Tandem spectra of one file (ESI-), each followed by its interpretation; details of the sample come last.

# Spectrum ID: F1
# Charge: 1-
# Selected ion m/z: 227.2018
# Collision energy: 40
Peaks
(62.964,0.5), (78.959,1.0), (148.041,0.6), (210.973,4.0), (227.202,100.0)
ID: Ion formula probably C14H27O2-. RT 1.8 min.

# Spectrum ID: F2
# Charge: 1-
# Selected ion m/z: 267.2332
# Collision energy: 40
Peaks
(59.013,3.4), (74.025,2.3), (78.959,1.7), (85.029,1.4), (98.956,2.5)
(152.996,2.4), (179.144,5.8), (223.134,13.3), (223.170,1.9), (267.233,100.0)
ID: Ion formula probably C17H31O2-. RT 1.8 min.

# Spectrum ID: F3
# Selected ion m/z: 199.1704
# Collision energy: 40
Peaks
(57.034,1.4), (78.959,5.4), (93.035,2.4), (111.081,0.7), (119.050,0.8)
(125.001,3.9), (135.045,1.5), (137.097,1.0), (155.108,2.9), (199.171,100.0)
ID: Likely formula C12H24O2 ([M-H]-, ion C12H23O2-). RT 1.8 min.

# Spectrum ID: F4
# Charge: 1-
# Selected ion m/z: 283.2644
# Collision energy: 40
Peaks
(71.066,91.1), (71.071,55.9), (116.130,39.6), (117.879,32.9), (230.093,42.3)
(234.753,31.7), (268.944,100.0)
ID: Ion formula probably C18H35O2-. Some main peaks are unassigned, so the spectrum may be mixed. RT 1.9 min.

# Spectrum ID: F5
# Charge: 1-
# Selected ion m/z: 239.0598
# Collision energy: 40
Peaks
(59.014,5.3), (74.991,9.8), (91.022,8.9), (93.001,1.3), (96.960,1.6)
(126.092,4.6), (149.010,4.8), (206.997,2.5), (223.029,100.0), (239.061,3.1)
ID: Tentative formulas, best first: C8H15O6S- 0.89. Top candidate: [M-H]- of C8H16O6S. Under C8H15O6S-: fragments: 223.029 C7H11O6S-, 149.010 C4H5O6-, 91.022 C3H7OS-, 74.991 C2H3OS-, 59.014 C2H3O2-. RT 1.9 min.

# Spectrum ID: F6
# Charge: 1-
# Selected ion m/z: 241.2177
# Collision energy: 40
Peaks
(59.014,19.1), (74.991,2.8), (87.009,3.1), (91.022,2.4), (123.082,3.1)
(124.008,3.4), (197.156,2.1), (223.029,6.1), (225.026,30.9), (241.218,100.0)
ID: Ion formula C15H29O2-; adduct and structure open. Possibly formed in the source. The spectrum may be mixed. RT 1.9 min.

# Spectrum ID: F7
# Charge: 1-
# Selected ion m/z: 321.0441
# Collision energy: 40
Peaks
(79.957,21.6), (80.965,7.8) (HO3S-), (93.035,8.5) (C6H5O-), (119.050,34.3) (C8H7O-), (121.029,71.6) (C7H5O2-)
(135.045,23.8) (C8H7O2-), (147.045,3.5) (C9H7O2-), (200.987,2.3), (241.087,27.9) (C15H13O3- (loss of SO3)), (321.044,100.0) (precursor)
ID: Tentatively O=S(=O)(O)Oc1ccc(C2COc3cc(O)ccc3C2)cc1 or a related isomer (C15H14O6S, [M-H]-). RT 1.9 min.
Possible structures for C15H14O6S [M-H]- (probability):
  O=S(=O)(O)Oc1ccc(C2COc3cc(O)ccc3C2)cc1 (0.29)
  O=S(=O)(O)Oc1ccc(C2CCc3ccc(O)cc3O2)cc1 (in silico) (0.03)
  other (0.68)

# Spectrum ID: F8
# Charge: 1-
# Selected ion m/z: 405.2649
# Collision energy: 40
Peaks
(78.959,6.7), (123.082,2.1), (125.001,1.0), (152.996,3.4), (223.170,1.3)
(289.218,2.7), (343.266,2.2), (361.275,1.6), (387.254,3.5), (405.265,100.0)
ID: Ion formula C24H37O5-; adduct and structure open. RT 1.9 min.

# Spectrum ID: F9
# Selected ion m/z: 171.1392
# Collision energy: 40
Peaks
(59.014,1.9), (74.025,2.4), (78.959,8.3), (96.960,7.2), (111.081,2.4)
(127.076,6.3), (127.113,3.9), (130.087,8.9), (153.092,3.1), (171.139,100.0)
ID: Ion formula C10H19O2-; adduct and structure open. This scan alone may not settle the call. RT 1.9 min.

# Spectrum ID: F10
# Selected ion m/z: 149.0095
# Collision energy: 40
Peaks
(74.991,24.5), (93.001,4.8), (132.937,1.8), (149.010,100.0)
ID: Likely inorganic or metal-containing ion. This scan alone may not settle the call. The spectrum may be mixed. RT 1.9 min.

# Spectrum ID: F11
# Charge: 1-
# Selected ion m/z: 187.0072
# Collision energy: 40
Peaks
(59.013,1.0), (79.957,22.9), (80.965,4.7) (HO3S-), (107.050,100.0) (C7H7O- (loss of SO3)), (187.007,64.4) (precursor)
ID: [M-H]- of C7H8O4S, probably p-Cresol sulfate, Cc1ccc(OS(=O)(=O)O)cc1. Likely class: Organic sulfuric acids and derivatives. RT 1.9 min.
Possible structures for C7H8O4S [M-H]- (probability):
  p-Cresol sulfate, Cc1ccc(OS(=O)(=O)O)cc1 (0.74)
  o-cresol sulfate, Cc1ccccc1OS(=O)(=O)O (0.05)
  other (0.21)

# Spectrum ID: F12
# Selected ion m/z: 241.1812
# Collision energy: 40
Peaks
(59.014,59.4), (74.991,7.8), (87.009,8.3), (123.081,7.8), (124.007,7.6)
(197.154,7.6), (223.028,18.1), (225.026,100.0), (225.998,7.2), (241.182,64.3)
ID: Ion formula probably C14H25O3-. The spectrum may be mixed. RT 1.9 min.

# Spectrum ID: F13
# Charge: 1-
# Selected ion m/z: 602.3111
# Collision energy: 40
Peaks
(78.959,100.0) (O3P-), (96.970,16.4) (H2O4P-), (152.995,43.4) (C3H6O5P-), (175.083,18.1), (187.798,16.2)
(284.930,16.8), (455.220,31.0) (C23H36O7P-)
ID: Ion formula probably C29H49NO10P-. RT 1.9 min.

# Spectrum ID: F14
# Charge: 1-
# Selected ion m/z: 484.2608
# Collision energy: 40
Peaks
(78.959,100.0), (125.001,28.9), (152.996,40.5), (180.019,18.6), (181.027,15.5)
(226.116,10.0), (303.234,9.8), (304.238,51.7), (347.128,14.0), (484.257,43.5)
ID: Not annotated. RT 1.9 min.

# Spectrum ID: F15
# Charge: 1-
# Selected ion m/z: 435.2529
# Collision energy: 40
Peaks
(78.959,73.0) (O3P-), (122.985,4.6) (C2H4O4P-), (125.001,6.1) (C2H6O4P-), (152.996,69.8) (C3H6O5P-), (153.999,12.1)
(179.011,7.6) (C5H8O5P-), (180.018,4.6), (255.233,33.1) (C16H31O2-), (256.237,100.0), (392.228,3.7)
ID: Ion formula probably C21H40O7P-. Likely class: Glycerophospholipids. RT 1.9 min.

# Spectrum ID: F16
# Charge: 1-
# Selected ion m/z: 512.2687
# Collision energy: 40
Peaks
(56.922,2.6), (78.959,17.1), (79.957,8.9), (80.965,3.4), (124.008,4.8) (C2H6NO3S-)
(152.996,16.0), (208.038,4.4) (C10H8O5-•), (259.245,3.0), (303.233,34.4) (C20H31O2-), (512.270,100.0) (precursor)
ID: Likely formula C26H43NO7S ([M-H]-, ion C26H42NO7S-). RT 1.9 min.
Possible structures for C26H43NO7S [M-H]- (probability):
  7-oxo-taurodeoxycholate, CC(CCC(=O)NCCS(=O)(=O)O)C1CCC2C3C(=O)CC4CC(O)CCC4(C)C3CC(O)C12C (0.35)
  CC(C=CC(=O)NCCS(=O)(=O)O)C1CCC2C3C(O)C(O)C4CC(O)CCC4(C)C3CCC12C (0.16)
  other (0.49)

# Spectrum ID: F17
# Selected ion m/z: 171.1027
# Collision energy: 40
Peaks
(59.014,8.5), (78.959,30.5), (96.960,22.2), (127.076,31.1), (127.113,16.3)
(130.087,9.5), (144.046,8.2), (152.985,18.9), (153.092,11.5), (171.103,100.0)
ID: Ion formula C9H15O3-; adduct and structure open. Possibly formed in the source. The spectrum may be mixed. RT 1.9 min.

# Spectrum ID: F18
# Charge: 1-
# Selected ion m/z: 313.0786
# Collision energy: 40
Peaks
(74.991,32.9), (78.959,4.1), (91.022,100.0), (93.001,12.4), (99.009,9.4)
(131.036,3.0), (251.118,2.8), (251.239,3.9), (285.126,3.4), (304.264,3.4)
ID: Tentative formulas, best first: C11H21O6S2- 0.76; C14H18ClN2O2S- 0.23. Top candidate: [M-H]- of C11H22O6S2. Under C11H21O6S2-: fragments: 99.009 C4H3O3-, 93.001 C2H5O2S-, 91.022 C3H7OS-, 74.991 C2H3OS-. RT 1.9 min.

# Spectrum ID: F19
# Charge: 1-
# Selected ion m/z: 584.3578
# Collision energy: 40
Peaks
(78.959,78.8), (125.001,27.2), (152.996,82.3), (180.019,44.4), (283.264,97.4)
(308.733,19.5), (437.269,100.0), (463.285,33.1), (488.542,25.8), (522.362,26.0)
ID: Tentative formulas, best first: C27H55NO10P- 0.89. Under C27H55NO10P-: main product ions: 437.269 C21H42O7P-, 283.264 C18H35O2-, 152.996 C3H6O5P-, 125.001 C2H6O4P-, 78.959 O3P-. RT 1.9 min.

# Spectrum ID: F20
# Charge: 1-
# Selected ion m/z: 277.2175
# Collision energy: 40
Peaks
(59.014,8.9) (C2H3O2-), (80.965,5.8), (195.140,1.1) (C12H19O2- (loss of C6H10)), (205.160,2.0) (C14H21O- (loss of C4H8O)), (233.154,1.0) (C15H21O2- (loss of C3H8))
(233.191,1.5) (C16H25O- (loss of C2H4O)), (249.113,1.3), (249.977,0.6), (275.199,1.0), (277.217,100.0) (precursor)
ID: Likely formula C18H30O2 ([M-H]-, ion C18H29O2-). Likely class: Fatty Acyls. RT 2.0 min.

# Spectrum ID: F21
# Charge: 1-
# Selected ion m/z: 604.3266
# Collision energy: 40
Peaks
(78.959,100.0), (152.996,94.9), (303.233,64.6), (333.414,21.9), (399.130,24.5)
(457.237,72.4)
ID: Tentative formulas, best first: C29H51NO10P- 0.68. Top candidate: [M-H]- of C29H52NO10P. Under C29H51NO10P-: main product ions: 457.237 C23H38O7P-, 303.233 C20H31O2-, 152.996 C3H6O5P-, 78.959 O3P-. RT 2.0 min.

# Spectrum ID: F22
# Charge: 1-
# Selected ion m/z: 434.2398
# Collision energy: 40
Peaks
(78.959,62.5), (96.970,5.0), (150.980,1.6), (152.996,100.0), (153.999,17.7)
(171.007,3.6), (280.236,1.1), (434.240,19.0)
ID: Probably LPA 18:2, C21H39O7P, as [M-H]-. What was isolated is the M+1 isotope of that ion. RT 2.0 min.

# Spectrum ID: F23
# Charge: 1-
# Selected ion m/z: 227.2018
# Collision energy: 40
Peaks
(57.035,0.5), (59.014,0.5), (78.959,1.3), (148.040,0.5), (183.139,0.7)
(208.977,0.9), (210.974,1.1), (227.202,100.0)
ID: Ion formula C14H27O2-; adduct and structure open. Possibly formed in the source. RT 2.0 min.

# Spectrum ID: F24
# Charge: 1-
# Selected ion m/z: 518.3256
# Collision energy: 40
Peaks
(78.959,20.5) (O3P-), (152.996,4.2) (C3H6O5P-), (182.060,2.9), (226.821,2.5), (226.845,2.2)
(238.086,7.6) (C8H17NO5P-), (279.233,100.0) (C18H31O2-), (293.249,16.8) (C19H33O2-), (304.253,3.0), (518.327,28.1) (precursor)
ID: A weak lead: LPC 18:2, C26H50NO7P, [M-H]-. RT 2.0 min.

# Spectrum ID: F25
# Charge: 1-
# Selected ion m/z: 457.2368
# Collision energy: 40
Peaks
(78.959,51.5) (O3P-), (96.970,3.6), (152.996,100.0) (C3H6O5P-), (153.016,1.5), (171.007,3.2)
(179.012,2.2), (226.990,1.6), (227.010,1.5), (304.264,2.7), (457.238,10.3) (precursor)
ID: A weak lead: LPA 20:4, C23H39O7P, [M-H]-. RT 2.0 min.

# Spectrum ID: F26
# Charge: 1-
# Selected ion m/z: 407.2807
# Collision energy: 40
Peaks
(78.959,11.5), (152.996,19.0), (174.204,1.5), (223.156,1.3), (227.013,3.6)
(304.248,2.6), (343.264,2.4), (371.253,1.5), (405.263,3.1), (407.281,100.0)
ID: Ion formula probably C24H39O5-. RT 2.0 min.

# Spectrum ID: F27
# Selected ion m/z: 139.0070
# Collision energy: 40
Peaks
(91.017,8.4), (96.960,100.0) (HO4S- (loss of C3H6)), (109.025,15.3), (115.921,21.3), (139.007,36.5) (precursor)
ID: Ion formula probably C3H7O4S-. RT 2.0 min.

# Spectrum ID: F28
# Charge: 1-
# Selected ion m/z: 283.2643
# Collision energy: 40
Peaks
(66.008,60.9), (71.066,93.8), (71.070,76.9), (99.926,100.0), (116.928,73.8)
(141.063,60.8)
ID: Ion formula probably C18H35O2-. Some main peaks are unassigned, so the spectrum may be mixed. RT 2.0 min.

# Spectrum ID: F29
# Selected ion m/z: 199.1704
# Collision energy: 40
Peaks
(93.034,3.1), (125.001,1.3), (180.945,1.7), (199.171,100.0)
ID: Likely formula C12H24O2 ([M-H]-, ion C12H23O2-). RT 2.0 min.

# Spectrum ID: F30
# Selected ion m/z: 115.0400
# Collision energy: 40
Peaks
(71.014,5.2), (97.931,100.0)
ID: Ion formula C5H7O3-; adduct and structure open. This scan alone may not settle the call. The spectrum may be mixed. RT 2.0 min.

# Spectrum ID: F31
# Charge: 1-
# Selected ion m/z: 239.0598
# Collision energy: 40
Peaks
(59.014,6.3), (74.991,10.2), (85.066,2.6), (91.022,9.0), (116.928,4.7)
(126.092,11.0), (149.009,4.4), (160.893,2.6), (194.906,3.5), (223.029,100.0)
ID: Tentative formulas, best first: C8H15O6S- 0.84. Top candidate: [M-H]- of C8H16O6S. Under C8H15O6S-: fragments: 223.029 C7H11O6S-, 149.009 C4H5O6-, 91.022 C3H7OS-, 74.991 C2H3OS-, 59.014 C2H3O2-. The spectrum may be mixed. RT 2.0 min.

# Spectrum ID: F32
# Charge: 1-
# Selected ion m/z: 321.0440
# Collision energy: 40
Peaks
(79.957,24.0), (80.965,4.8) (HO3S-), (93.035,7.8) (C6H5O-), (119.050,34.8) (C8H7O-), (121.030,66.4) (C7H5O2-)
(135.045,23.6) (C8H7O2-), (226.792,7.0), (241.087,32.4) (C15H13O3- (loss of SO3)), (304.253,5.4), (321.044,100.0) (precursor)
ID: Tentatively O=S(=O)(O)Oc1ccc(C2COc3cc(O)ccc3C2)cc1 or a related isomer (C15H14O6S, [M-H]-). RT 2.0 min.
Possible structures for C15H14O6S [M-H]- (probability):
  O=S(=O)(O)Oc1ccc(C2COc3cc(O)ccc3C2)cc1 (0.29)
  O=S(=O)(O)Oc1ccc(C2CCc3ccc(O)cc3O2)cc1 (in silico) (0.03)
  other (0.68)

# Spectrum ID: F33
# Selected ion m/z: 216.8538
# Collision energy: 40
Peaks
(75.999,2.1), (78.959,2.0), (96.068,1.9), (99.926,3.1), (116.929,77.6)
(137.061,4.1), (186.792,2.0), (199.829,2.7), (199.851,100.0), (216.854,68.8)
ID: Likely inorganic or metal-containing ion. RT 2.1 min.

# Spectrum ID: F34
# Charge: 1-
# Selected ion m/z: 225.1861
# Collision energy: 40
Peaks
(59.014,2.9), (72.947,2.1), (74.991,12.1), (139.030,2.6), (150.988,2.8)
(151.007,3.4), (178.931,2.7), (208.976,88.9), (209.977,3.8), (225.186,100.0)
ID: Ion formula C14H25O2-; adduct and structure open. RT 2.1 min.

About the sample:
Mass spectrometer: Thermo Q Exactive HF-X Orbitrap
Preparation in this study: Serum extracted with 10 volumes ice-cold 80% methanol with 13C6-hippuric acid internal standard; HILIC (SeQuant ZIC-pHILIC) LC-MS on Q Exactive HF-X, full MS with polarity switching; pooled QC with data-dependent MS/MS.
Run type: pooled QC
Method: negative ion data-dependent MS/MS
Run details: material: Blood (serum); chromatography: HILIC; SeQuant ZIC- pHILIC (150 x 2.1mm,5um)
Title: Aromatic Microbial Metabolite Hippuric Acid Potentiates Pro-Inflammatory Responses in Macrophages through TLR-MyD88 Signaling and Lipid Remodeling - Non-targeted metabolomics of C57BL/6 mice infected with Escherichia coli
